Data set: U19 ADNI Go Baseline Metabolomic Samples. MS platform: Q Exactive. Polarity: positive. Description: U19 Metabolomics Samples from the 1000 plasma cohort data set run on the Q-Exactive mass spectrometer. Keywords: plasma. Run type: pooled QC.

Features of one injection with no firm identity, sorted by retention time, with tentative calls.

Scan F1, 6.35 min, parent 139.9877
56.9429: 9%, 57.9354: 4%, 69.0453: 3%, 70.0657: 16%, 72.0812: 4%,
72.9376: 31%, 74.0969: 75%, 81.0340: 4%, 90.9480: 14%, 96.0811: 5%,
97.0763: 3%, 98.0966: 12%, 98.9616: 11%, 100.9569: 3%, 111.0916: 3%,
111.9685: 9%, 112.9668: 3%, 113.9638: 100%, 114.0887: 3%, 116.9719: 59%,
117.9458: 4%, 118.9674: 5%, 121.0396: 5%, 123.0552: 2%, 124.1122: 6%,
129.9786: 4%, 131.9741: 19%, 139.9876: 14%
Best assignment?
Likely inorganic or metal-containing ion. This scan alone may not settle the call.

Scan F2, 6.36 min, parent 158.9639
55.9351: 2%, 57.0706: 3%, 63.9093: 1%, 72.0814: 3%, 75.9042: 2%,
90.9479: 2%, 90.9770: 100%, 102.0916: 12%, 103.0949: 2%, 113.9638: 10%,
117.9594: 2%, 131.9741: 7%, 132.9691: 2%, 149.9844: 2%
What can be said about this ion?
Likely inorganic or metal-containing ion.

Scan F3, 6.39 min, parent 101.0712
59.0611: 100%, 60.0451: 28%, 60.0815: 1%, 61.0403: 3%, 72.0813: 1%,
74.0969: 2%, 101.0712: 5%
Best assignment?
Likely formula C4H8N2O ([M+H]+, ion C4H9N2O+).
Structure candidates for C4H8N2O [M+H]+, most likely first: N-(1-aminoethylidene)acetamide, CC(=O)N=C(C)N, p=0.20; N-(methyliminomethyl)acetamide, CN=CNC(C)=O, p=0.05; not listed, p=0.75
Peak assignments: 101.0712 precursor; 60.0451 C2H6NO+ (loss of C2H3N); 59.0611 C2H7N2+ (loss of C2H2O)

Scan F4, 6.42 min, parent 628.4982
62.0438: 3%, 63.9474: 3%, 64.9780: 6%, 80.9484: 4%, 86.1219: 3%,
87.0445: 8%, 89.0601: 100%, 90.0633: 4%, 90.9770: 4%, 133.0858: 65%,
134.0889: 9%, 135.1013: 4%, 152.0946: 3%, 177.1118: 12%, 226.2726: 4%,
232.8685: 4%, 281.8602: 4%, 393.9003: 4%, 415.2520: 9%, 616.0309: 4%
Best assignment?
Ion formula probably C32H70NO10+. The call may need more than this one scan.
Peak assignments: 177.1118 C8H17O4+; 133.0858 C6H13O3+; 89.0601 C4H9O2+; 87.0445 C4H7O2+

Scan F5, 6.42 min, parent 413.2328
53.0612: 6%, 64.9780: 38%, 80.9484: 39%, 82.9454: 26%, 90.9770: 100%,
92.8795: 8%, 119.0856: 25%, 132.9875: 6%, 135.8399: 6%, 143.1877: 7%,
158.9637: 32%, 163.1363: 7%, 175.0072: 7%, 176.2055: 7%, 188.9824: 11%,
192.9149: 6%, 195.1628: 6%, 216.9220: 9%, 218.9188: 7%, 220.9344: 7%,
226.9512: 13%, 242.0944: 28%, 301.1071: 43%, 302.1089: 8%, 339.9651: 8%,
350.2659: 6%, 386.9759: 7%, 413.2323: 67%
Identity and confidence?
Unknown.

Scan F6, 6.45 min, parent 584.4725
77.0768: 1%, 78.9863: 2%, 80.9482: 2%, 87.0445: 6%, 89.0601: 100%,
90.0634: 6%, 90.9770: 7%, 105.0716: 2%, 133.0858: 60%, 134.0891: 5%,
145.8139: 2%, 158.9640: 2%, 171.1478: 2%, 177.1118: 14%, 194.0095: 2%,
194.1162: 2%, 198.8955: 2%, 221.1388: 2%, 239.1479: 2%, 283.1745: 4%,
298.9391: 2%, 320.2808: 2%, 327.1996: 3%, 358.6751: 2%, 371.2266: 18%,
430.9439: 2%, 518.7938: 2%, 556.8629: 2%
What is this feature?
Tentatively CCCCCCCCCCCCCCOCCOCCOCCOCCOCCOCCOCCOCCO or a related isomer (C30H62O9, [M+NH4]+).
Structure candidates for C30H62O9 [M+NH4]+, most likely first: CCCCCCCCCCCCCCOCCOCCOCCOCCOCCOCCOCCOCCO, p=0.58; not listed, p=0.42
Peak assignments: 371.2266 C16H35O9+; 283.1745 C12H27O7+; 177.1118 C8H17O4+; 133.0858 C6H13O3+; 89.0601 C4H9O2+; 87.0445 C4H7O2+

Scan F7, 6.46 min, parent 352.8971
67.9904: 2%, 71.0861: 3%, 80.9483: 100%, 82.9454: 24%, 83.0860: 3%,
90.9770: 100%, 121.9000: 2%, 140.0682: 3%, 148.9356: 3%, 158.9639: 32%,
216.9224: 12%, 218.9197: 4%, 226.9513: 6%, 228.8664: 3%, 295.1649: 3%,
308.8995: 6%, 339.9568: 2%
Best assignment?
Likely inorganic or metal-containing ion.

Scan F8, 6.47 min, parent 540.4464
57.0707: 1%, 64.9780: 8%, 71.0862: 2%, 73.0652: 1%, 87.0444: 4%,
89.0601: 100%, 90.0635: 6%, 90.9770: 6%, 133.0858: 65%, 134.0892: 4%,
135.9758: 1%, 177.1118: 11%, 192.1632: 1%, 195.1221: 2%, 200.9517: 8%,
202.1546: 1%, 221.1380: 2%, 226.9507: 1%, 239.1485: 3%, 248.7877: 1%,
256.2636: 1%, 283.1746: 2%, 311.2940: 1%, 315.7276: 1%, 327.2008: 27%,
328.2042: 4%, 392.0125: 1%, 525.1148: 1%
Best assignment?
Tentatively CCCCCCCCCCCCCCOCCOCCOCCOCCOCCOCCOCCO or a related isomer (C28H58O8, [M+NH4]+).
Structure candidates for C28H58O8 [M+NH4]+, most likely first: CCCCCCCCCCCCCCOCCOCCOCCOCCOCCOCCOCCO, p=0.59; not listed, p=0.41
Peak assignments: 327.2008 C14H31O8+; 87.0444 C4H7O2+

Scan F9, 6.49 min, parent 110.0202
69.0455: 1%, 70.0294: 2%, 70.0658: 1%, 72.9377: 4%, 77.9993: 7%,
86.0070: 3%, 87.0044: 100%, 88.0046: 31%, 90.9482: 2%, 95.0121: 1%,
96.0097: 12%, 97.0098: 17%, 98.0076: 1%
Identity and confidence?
Probably not a sample metabolite as such: magnesium adduct ion, MgC2H4N3O+. This scan alone may not settle the call.

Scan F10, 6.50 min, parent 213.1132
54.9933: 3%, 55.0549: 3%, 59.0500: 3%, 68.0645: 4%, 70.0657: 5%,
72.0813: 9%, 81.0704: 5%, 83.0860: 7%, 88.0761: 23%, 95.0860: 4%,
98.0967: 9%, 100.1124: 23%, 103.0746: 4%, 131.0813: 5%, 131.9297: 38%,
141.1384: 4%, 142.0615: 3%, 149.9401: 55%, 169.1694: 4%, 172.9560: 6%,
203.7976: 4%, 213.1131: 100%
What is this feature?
Likely inorganic or metal-containing ion. This scan alone may not settle the call.

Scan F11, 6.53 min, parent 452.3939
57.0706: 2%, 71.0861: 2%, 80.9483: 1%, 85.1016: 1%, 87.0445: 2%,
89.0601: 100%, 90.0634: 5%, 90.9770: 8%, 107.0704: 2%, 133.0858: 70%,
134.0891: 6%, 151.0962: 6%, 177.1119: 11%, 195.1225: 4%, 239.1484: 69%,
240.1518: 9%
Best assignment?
Likely CCCCCCCCCCCCCCOCCOCCOCCOCCOCCO or a close isomer (C24H50O6, [M+NH4]+). Likely class: Organooxygen compounds.
Structure candidates for C24H50O6 [M+NH4]+, most likely first: CCCCCCCCCCCCCCOCCOCCOCCOCCOCCO, p=0.74; not listed, p=0.26
Peak assignments: 239.1484 C10H23O6+; 195.1225 C8H19O5+; 151.0962 C6H15O4+

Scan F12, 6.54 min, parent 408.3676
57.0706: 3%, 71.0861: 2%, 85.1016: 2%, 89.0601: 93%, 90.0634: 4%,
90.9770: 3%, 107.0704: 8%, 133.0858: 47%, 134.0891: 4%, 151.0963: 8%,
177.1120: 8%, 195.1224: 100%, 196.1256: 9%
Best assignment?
Tentatively 2-[2-[2-(2-tetradecoxyethoxy)ethoxy]ethoxy]ethanol, CCCCCCCCCCCCCCOCCOCCOCCOCCO or a related isomer (C22H46O5, [M+NH4]+).
Structure candidates for C22H46O5 [M+NH4]+, most likely first: 2-[2-[2-(2-tetradecoxyethoxy)ethoxy]ethoxy]ethanol, CCCCCCCCCCCCCCOCCOCCOCCOCCO, p=0.64; not listed, p=0.36
Peak assignments: 195.1224 C8H19O5+; 151.0963 C6H15O4+; 107.0704 C4H11O3+

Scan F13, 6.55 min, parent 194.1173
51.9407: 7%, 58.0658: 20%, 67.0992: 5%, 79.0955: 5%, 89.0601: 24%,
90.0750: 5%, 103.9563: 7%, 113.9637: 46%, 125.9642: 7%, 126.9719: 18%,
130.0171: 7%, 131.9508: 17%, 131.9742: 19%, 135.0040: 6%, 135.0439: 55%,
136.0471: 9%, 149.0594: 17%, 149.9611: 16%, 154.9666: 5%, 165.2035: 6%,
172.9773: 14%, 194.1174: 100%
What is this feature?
Composition C11H16NO2+; not identified further. This scan alone may not settle the call.

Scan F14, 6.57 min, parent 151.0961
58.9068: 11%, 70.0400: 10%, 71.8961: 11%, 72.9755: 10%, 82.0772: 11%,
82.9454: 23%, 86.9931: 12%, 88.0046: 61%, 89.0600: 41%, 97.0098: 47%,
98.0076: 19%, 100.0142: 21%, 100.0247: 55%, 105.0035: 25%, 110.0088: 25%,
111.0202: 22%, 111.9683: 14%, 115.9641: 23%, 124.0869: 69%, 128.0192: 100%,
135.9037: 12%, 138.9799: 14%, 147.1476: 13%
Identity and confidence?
Ion formula probably C6H15O4+. Much of the strong signal is not assigned to this ion.

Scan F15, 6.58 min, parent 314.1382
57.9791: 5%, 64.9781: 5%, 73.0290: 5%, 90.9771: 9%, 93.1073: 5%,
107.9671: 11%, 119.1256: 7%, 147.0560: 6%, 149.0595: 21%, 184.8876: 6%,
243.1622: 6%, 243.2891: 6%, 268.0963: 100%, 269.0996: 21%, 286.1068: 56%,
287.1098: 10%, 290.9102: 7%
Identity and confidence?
Tentatively Coumarin 314, CCOC(=O)c1cc2cc3c4c(c2oc1=O)CCCN4CCC3 (C18H19NO4, [M+H]+). This scan alone may not settle the call.
Structure candidates for C18H19NO4 [M+H]+, most likely first: Coumarin 314, CCOC(=O)c1cc2cc3c4c(c2oc1=O)CCCN4CCC3, p=0.52; not listed, p=0.48
Peak assignments: 286.1068 C16H16NO4+ (loss of C2H4); 268.0963 C16H14NO3+ (loss of C2H6O); 149.0595 C9H9O2+; 73.0290 C3H5O2+
